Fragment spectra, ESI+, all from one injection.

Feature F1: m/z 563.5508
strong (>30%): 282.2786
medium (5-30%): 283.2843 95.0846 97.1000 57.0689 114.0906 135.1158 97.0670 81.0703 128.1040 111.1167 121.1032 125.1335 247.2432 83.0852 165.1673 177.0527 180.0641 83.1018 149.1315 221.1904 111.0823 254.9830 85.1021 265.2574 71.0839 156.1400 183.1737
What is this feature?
Best ion formula, uncertain: C36H71N2O2+. A better scan would help confirm this. Estimated probability 0.89. tR 12.5 min.
Peak assignments: m/z 57.0689 C4H9+; m/z 81.0703 C6H9+; m/z 83.0852 C6H11+; m/z 95.0846 C7H11+; m/z 111.1167 C8H15+; m/z 114.0906 C6H12NO+; m/z 135.1158 C10H15+; m/z 149.1315 C11H17+; m/z 183.1737 C12H23O+; m/z 221.1904 C15H25O+; m/z 282.2786 C18H36NO+

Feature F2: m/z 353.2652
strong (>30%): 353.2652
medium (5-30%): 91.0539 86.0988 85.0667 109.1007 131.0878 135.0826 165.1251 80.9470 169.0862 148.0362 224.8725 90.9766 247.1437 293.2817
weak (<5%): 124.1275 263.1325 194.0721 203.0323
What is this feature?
Composition C19H38NaO4+; not identified further. Another ion of the same compound would help confirm this. tR 12.3 min.

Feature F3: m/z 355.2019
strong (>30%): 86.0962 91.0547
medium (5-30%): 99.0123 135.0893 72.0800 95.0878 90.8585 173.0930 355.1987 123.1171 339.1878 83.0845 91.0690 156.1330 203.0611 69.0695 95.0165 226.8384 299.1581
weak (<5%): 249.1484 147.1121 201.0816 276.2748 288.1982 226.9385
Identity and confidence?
Composition C21H27N2O3+; not identified further. A better scan would help confirm this. Estimated probability 0.90. tR 12.8 min.
Peak assignments: m/z 69.0695 C5H9+; m/z 72.0800 C4H10N+; m/z 83.0845 C6H11+; m/z 86.0962 C5H12N+; m/z 91.0547 C7H7+; m/z 123.1171 C9H15+; m/z 147.1121 C6H15N2O2+; m/z 249.1484 C15H21O3+ (C6H6N2 lost); m/z 355.1987 precursor

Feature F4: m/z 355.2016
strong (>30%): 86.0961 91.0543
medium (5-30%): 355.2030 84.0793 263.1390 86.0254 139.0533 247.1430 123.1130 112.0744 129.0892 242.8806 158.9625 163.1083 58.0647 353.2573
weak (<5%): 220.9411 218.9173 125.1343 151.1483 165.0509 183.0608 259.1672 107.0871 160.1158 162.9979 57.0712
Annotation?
Best ion formula, uncertain: C21H27N2O3+. A better scan would help confirm this. Estimated probability 0.69. tR 12.7 min.
Peak assignments: m/z 58.0647 C3H8N+; m/z 86.0961 C5H12N+; m/z 91.0543 C7H7+; m/z 139.0533 C11H7+; m/z 151.1483 C11H19+; m/z 163.1083 C6H15N2O3+ (C15H12 lost); m/z 247.1430 C14H19N2O2+ (C7H8O lost); m/z 263.1390 C14H19N2O3+ (C7H8 lost); m/z 355.2030 precursor

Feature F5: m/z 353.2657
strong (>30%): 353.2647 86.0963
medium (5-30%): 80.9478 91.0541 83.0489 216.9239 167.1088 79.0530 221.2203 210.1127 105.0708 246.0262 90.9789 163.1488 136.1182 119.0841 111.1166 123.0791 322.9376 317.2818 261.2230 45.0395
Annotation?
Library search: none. Formula: undetermined. Low-mass fragments fit 111.1166 C8H15+, 91.0541 C7H7+, 86.0963 C5H12N+, 83.0489 C5H7O+. Possible markers: 91.0541 (benzyl or tropylium), 86.0963 (leucine or isoleucine immonium). tR 12.2 min.

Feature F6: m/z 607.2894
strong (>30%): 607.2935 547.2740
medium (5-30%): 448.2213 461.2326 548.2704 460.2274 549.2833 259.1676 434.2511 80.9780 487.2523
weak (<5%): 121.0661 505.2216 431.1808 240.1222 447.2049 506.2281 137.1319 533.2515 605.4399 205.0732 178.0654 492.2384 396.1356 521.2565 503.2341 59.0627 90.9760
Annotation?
Best ion formula, uncertain: C36H39N4O5+. tR 13.0 min.

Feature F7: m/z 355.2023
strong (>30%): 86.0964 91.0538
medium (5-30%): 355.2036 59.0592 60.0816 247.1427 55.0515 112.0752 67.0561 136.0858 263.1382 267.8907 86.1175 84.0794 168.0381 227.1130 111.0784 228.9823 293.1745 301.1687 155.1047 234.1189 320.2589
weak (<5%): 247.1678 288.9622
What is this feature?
Best ion formula, uncertain: C21H27N2O3+. A better scan would help confirm this. Estimated probability 0.90. tR 12.6 min.
Peak assignments: m/z 60.0816 C3H10N+; m/z 86.0964 C5H12N+; m/z 91.0538 C7H7+; m/z 112.0752 C6H10NO+; m/z 263.1382 C14H19N2O3+ (C7H8 lost); m/z 301.1687 C21H21N2+ (3 H2O lost); m/z 355.2036 precursor

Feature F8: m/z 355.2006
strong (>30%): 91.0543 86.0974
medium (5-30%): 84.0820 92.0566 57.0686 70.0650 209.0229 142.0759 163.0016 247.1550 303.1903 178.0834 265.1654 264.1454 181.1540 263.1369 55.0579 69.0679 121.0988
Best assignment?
Composition C21H27N2O3+; not identified further. tR 12.6 min.

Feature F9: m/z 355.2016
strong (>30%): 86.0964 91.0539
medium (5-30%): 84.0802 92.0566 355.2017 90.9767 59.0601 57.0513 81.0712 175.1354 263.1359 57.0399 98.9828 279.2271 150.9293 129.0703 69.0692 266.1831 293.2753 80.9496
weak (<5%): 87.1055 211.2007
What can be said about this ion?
Composition C21H27N2O3+; not identified further. A better scan would help confirm this. Estimated probability 0.94. tR 13.0 min.
Peak assignments: m/z 59.0601 C2H7N2+; m/z 69.0692 C5H9+; m/z 84.0802 C5H10N+; m/z 86.0964 C5H12N+; m/z 91.0539 C7H7+; m/z 129.0703 C10H9+; m/z 175.1354 C12H17N+•; m/z 355.2017 precursor

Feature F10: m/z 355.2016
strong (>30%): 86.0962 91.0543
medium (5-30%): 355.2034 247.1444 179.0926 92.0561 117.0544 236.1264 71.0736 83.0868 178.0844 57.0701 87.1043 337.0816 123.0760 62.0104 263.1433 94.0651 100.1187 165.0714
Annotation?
Best ion formula, uncertain: C21H27N2O3+. A better scan would help confirm this. Estimated probability 0.87. tR 12.7 min.
Peak assignments: m/z 57.0701 C4H9+; m/z 86.0962 C5H12N+; m/z 91.0543 C7H7+; m/z 94.0651 C6H8N+; m/z 117.0544 C5H9O3+; m/z 123.0760 C3H11N2O3+; m/z 247.1444 C14H19N2O2+ (C7H8O lost); m/z 263.1433 C19H19O+ (C2H8N2O2 lost); m/z 355.2034 precursor

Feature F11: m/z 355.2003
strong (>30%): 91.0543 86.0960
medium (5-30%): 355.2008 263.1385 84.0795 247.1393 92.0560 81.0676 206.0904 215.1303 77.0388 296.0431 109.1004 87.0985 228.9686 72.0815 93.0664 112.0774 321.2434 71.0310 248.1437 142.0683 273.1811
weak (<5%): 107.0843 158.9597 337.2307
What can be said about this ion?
Composition C21H27N2O3+; not identified further. A better scan would help confirm this. Estimated probability 0.94. tR 12.9 min.
Peak assignments: m/z 72.0815 C4H10N+; m/z 77.0388 C6H5+; m/z 86.0960 C5H12N+; m/z 91.0543 C7H7+; m/z 93.0664 C2H9N2O2+; m/z 109.1004 C8H13+; m/z 263.1385 C14H19N2O3+ (C7H8 lost); m/z 355.2008 precursor

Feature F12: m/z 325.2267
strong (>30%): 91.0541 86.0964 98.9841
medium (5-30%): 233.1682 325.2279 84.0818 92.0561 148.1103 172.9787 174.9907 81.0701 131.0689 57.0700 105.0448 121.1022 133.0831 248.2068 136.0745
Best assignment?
Best ion formula, uncertain: C21H29N2O+. A better scan would help confirm this. Estimated probability 0.87. tR 12.9 min.
Peak assignments: m/z 57.0700 C4H9+; m/z 81.0701 C6H9+; m/z 86.0964 C5H12N+; m/z 91.0541 C7H7+; m/z 105.0448 C6H5N2+; m/z 136.0745 C8H10NO+ (C13H19N lost); m/z 325.2279 precursor

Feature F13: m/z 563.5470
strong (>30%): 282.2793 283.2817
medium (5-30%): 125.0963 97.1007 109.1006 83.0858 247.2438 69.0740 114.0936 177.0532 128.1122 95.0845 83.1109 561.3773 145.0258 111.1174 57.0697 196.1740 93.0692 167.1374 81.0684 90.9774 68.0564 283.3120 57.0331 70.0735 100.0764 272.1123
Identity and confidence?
Best ion formula, uncertain: C36H71N2O2+. A better scan would help confirm this. Estimated probability 0.83. tR 12.5 min.
Peak assignments: m/z 57.0331 C3H5O+; m/z 57.0697 C4H9+; m/z 83.0858 C6H11+; m/z 93.0692 C7H9+; m/z 95.0845 C7H11+; m/z 97.1007 C7H13+; m/z 100.0764 C5H10NO+; m/z 109.1006 C8H13+; m/z 111.1174 C8H15+; m/z 125.0963 C8H13O+; m/z 282.2793 C18H36NO+

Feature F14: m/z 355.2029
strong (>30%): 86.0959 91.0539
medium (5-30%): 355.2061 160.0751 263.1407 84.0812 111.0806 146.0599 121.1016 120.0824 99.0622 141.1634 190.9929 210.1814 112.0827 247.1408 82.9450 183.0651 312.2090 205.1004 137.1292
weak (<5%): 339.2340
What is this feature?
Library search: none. Formula: undetermined. Low-mass fragments fit 141.1634 C10H21+, 121.1016 C9H13+, 111.0806 C7H11O+, 91.0539 C7H7+, 86.0959 C5H12N+, 84.0812 C5H10N+. Possible markers: 91.0539 (benzyl or tropylium), 86.0959 (leucine or isoleucine immonium). tR 12.7 min.

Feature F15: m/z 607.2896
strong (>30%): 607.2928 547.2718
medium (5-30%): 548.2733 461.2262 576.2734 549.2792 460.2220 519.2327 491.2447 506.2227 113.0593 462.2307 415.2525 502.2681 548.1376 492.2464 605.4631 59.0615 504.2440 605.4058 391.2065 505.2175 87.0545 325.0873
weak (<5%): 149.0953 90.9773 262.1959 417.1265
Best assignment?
Best ion formula, uncertain: C36H39N4O5+. A better scan would help confirm this. tR 12.9 min.

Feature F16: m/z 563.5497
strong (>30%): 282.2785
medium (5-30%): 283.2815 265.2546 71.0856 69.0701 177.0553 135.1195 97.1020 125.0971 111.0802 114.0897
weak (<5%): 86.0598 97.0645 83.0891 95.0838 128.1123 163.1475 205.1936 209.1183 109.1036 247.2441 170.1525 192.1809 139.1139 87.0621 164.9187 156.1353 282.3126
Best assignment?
Composition C36H71N2O2+; not identified further. A better scan would help confirm this. Estimated probability 0.98. tR 12.5 min.
Peak assignments: m/z 69.0701 C5H9+; m/z 71.0856 C5H11+; m/z 86.0598 C4H8NO+; m/z 97.1020 C7H13+; m/z 111.0802 C7H11O+; m/z 282.2785 C18H36NO+

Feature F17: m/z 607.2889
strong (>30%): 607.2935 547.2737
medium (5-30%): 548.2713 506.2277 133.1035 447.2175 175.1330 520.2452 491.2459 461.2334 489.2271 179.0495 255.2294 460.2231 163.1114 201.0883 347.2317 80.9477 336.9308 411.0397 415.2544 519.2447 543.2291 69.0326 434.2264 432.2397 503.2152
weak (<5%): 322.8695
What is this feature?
Best ion formula, uncertain: C36H39N4O5+. A better scan would help confirm this. tR 12.9 min.

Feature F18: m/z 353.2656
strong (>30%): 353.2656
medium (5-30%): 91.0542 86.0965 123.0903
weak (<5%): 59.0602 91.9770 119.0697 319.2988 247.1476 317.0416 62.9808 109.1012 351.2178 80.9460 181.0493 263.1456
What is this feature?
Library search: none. Formula: undetermined. Low-mass fragments fit 119.0697 C5H11O3+, 109.1012 C8H13+, 91.0542 C7H7+, 86.0965 C5H12N+, 59.0602 C2H7N2+. Possible markers: 91.0542 (benzyl or tropylium), 86.0965 (leucine or isoleucine immonium). tR 12.3 min.

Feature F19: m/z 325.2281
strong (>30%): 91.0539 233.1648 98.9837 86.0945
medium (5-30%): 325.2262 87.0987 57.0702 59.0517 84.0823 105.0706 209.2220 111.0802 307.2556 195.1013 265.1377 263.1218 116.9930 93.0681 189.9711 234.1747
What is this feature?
[M]+ of C21H29N2O; best candidate, uncertain: Denatonium, CC[N+](CC)(CC(=O)Nc1c(C)cccc1C)Cc1ccccc1. A better scan would help confirm this. Estimated probability 0.63. tR 13.0 min.
Peak assignments: m/z 57.0702 C4H9+; m/z 91.0539 C7H7+; m/z 105.0706 C8H9+; m/z 111.0802 C7H11O+; m/z 233.1648 C14H21N2O+ (C7H8 lost); m/z 325.2262 precursor
Ranked candidates for C21H29N2O [M]+: Denatonium, CC[N+](CC)(CC(=O)Nc1c(C)cccc1C)Cc1ccccc1 (63%); other (37%)

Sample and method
Organism: Nepenthes x ventrata
MS platform: Bruker Daltonics maXis series
Run details: treatment: fed Drosophila melanogaster; material: leaf blade; time: 72 h; method: diluted 1:10 injection, positive mode; extract: non-polar (MTBE)
Title: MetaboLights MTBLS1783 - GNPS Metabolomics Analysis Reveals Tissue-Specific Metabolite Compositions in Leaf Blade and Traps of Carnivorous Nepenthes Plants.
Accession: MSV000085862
